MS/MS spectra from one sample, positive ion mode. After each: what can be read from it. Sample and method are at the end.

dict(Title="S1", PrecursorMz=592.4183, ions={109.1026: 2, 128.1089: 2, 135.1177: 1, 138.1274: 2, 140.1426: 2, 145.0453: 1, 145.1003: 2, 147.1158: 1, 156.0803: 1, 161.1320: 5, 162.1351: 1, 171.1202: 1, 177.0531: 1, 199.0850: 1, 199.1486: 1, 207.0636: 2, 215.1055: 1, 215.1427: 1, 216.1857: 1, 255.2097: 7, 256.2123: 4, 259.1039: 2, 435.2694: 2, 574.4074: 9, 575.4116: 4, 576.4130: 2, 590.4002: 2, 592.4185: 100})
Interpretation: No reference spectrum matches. No confident formula. Fragments with one fitting formula: 135.1177 C10H15+, 109.1026 C8H13+. RT = 3.6 min

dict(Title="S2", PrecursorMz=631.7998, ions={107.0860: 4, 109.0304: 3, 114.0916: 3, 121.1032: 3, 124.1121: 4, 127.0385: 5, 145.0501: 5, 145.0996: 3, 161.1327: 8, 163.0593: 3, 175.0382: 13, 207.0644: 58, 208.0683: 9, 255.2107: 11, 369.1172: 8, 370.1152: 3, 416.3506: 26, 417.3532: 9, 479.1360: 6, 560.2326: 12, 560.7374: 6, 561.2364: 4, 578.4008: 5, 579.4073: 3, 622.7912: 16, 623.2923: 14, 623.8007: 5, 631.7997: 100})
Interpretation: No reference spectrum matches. No confident formula. Fragments with one fitting formula: 161.1327 C12H17+, 124.1121 C8H14N+, 107.0860 C8H11+. RT = 3.7 min

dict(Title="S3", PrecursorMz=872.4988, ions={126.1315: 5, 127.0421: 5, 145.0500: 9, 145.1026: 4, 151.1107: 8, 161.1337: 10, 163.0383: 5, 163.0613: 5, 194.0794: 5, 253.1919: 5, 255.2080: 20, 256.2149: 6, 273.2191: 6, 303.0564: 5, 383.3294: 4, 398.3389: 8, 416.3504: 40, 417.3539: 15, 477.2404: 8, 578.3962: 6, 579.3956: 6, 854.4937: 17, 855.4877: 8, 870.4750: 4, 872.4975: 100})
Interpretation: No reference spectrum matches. No confident formula. Mass differences fit H2O to 854.4937. Fragments with one fitting formula: 161.1337 C12H17+, 145.1026 C11H13+. RT = 3.6 min

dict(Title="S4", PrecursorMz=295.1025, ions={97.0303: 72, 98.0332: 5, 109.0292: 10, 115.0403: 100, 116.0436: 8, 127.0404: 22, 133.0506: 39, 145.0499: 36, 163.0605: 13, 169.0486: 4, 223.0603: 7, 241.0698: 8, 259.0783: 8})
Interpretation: Likely formula C11H18O9 ([M+H]+, ion C11H19O9+). Estimated probability 0.82. RT = 3.4 min.
Peaks:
  109.0292 = C6H5O2+
  115.0403 = C5H7O3+
  127.0404 = C6H7O3+
  133.0506 = C5H9O4+
  145.0499 = C6H9O4+
  163.0605 = C6H11O5+
  223.0603 = C11H11O5+
Ranked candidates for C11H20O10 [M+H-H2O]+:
  12% Vicianose, OC1COC(OCC2OC(O)C(O)C(O)C2O)C(O)C1O
  88% other

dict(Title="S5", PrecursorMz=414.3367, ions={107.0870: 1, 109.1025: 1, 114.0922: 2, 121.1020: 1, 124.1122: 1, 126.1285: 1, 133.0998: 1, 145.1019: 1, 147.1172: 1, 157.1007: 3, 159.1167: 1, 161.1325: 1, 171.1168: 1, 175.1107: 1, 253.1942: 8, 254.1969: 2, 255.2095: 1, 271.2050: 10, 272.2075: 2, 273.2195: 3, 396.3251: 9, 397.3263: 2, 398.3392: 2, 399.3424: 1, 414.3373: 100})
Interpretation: Ion formula C27H44NO2+; adduct and structure open. This scan alone may not settle the call. RT = 3.4 min

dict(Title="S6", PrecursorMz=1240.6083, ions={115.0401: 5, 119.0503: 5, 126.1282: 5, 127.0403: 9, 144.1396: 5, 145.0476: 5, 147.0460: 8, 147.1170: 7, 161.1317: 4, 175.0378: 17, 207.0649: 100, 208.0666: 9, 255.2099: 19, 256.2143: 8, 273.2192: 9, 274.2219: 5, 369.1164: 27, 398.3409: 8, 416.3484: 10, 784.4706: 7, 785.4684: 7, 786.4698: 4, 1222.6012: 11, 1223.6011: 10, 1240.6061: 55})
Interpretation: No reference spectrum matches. No confident formula. Mass differences fit H2O to 1222.6012. Fragments with one fitting formula: 147.1170 C11H15+, 127.0403 C6H7O3+, 126.1282 C8H16N+. RT = 3.7 min

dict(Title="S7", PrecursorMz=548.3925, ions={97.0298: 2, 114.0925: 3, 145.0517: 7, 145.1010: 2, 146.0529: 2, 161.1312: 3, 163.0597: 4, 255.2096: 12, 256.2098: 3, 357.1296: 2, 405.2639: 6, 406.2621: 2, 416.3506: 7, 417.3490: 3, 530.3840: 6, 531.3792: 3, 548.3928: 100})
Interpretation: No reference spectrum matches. No confident formula. Mass differences fit H2O to 530.3840. Fragments with one fitting formula: 114.0925 C6H12NO+, 97.0298 C5H5O2+. RT = 3.6 min

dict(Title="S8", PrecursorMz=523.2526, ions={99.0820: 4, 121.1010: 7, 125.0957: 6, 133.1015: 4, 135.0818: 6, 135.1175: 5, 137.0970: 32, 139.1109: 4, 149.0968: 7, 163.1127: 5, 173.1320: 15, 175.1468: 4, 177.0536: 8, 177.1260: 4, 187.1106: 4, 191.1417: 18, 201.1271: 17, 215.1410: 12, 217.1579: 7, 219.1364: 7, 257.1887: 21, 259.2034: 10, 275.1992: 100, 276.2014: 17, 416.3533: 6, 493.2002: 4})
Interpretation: Tentative composition C27H39O10+. Another ion of the same compound would help confirm this. RT = 3.8 min

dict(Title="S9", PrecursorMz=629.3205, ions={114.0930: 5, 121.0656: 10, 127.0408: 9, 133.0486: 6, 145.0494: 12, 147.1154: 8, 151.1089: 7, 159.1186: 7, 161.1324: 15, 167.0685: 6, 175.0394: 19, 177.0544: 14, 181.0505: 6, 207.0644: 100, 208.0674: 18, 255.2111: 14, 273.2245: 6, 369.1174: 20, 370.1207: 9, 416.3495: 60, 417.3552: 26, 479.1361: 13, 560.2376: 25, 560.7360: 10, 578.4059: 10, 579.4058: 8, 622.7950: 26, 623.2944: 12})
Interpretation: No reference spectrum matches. No confident formula. Fragments with one fitting formula: 159.1186 C12H15+, 114.0930 C6H12NO+. RT = 3.7 min

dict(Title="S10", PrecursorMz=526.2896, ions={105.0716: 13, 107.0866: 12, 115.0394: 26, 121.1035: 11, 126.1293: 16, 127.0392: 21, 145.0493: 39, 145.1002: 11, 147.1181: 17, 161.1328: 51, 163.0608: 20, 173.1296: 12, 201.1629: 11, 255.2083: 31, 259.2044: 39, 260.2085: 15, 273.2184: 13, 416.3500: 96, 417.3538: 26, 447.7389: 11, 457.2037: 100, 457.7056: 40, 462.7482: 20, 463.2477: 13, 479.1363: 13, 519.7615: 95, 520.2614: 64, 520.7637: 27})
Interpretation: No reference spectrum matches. No confident formula. Fragments with one fitting formula: 161.1328 C12H17+, 147.1181 C11H15+, 126.1293 C8H16N+, 115.0394 C5H7O3+, 107.0866 C8H11+. RT = 3.6 min

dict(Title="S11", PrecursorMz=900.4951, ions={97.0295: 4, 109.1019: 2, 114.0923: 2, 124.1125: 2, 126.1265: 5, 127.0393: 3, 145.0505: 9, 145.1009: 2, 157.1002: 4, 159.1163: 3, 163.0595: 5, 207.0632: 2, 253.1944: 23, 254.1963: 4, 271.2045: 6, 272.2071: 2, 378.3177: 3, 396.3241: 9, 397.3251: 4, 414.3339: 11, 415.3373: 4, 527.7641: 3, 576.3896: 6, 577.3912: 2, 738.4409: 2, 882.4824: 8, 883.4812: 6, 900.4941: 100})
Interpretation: Tentative composition C45H74NO17+. This scan alone may not settle the call. RT = 3.4 min

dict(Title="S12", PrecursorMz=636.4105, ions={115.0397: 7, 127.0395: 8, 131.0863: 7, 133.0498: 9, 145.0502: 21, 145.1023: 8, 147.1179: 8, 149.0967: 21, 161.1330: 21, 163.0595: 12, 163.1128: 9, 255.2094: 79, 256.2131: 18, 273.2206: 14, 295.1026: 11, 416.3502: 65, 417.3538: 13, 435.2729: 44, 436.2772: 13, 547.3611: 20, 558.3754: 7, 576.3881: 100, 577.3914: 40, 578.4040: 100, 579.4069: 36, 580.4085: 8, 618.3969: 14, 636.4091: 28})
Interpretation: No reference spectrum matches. No confident formula. Fragments with one fitting formula: 161.1330 C12H17+, 147.1179 C11H15+, 145.1023 C11H13+, 131.0863 C10H11+, 115.0397 C5H7O3+. RT = 3.4 min

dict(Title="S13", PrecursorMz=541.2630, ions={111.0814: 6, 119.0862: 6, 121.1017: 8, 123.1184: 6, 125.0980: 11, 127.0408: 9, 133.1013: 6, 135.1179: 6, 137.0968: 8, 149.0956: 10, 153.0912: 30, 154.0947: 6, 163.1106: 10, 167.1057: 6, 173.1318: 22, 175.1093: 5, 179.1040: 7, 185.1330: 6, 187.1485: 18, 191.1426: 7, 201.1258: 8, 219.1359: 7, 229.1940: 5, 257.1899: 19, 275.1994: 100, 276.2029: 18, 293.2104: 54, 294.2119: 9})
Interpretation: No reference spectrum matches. No confident formula. Fragments with one fitting formula: 135.1179 C10H15+, 133.1013 C10H13+, 123.1184 C9H15+, 121.1017 C9H13+, 119.0862 C9H11+, 111.0814 C7H11O+. RT = 3.6 min

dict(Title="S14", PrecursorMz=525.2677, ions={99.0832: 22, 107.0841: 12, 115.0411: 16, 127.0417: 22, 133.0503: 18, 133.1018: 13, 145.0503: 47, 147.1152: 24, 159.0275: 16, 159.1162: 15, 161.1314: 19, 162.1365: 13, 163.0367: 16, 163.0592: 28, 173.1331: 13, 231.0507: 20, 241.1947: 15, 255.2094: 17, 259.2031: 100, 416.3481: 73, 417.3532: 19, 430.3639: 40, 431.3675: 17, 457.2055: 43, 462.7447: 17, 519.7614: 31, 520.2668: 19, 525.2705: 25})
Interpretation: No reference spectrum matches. No confident formula. Fragments with one fitting formula: 173.1331 C13H17+, 133.1018 C10H13+. RT = 3.7 min

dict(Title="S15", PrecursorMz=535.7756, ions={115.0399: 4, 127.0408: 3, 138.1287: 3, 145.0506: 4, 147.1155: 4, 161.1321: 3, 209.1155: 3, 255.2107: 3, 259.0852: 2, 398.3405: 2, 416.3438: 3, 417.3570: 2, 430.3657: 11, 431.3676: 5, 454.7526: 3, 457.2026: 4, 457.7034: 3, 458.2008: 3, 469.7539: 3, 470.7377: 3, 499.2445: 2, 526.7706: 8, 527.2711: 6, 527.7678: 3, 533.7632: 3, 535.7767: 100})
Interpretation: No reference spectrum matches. No confident formula. Fragments with one fitting formula: 138.1287 C9H16N+, 115.0399 C5H7O3+. RT = 3.6 min

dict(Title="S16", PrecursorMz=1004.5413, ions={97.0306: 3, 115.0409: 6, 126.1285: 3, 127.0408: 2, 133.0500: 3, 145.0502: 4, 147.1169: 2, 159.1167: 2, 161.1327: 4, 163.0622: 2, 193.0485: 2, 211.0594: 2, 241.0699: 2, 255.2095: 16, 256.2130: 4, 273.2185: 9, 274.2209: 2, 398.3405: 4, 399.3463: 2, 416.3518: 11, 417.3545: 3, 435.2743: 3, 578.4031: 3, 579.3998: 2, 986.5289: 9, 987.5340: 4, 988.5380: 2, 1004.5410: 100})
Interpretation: Ion formula C49H82NO20+; adduct and structure open. This scan alone may not settle the call. RT = 3.5 min

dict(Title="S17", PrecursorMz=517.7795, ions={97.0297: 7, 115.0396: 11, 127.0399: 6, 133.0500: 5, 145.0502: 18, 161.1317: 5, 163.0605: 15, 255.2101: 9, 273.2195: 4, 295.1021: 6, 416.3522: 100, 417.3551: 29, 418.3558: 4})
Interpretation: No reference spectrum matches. No confident formula. Fragments with one fitting formula: 115.0396 C5H7O3+, 97.0297 C5H5O2+. RT = 3.5 min

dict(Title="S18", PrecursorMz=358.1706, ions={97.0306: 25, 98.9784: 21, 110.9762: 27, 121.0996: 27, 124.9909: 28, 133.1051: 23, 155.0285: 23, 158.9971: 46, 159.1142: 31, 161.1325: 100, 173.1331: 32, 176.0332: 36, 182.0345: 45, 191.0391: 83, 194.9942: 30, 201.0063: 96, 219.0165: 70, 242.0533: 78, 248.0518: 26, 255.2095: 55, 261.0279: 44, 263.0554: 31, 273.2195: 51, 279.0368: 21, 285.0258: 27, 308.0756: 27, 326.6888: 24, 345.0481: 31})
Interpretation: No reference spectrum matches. No confident formula. Fragments with one fitting formula: 173.1331 C13H17+. RT = 3.5 min

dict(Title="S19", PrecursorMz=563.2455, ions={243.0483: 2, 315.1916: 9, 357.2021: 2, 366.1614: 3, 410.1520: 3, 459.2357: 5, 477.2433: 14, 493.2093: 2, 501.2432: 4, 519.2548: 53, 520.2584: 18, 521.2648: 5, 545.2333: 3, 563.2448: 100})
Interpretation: Ion formula C27H40NaO11+; adduct and structure open. Another ion of the same compound would help confirm this. RT = 3.8 min

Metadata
Sample origin: Solanum lycopersicum
MS platform: maXis
Preparation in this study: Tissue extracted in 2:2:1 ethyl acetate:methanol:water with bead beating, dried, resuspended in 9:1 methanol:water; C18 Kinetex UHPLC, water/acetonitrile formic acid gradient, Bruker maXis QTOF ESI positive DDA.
Study design: Untargeted LC-MS/MS metabolomics of dissected aerial tissues (leaf, stem, flower, fruit, petiole) of tomato, pepper and Bluewitch nightshade plants, to map metabolite distribution across plant parts for 3D imaging. Tissue types are compared within each species.
Method: maXis QTOF, C18, positive mode
Material: petiole
Title: 3D Nightshade MaXis
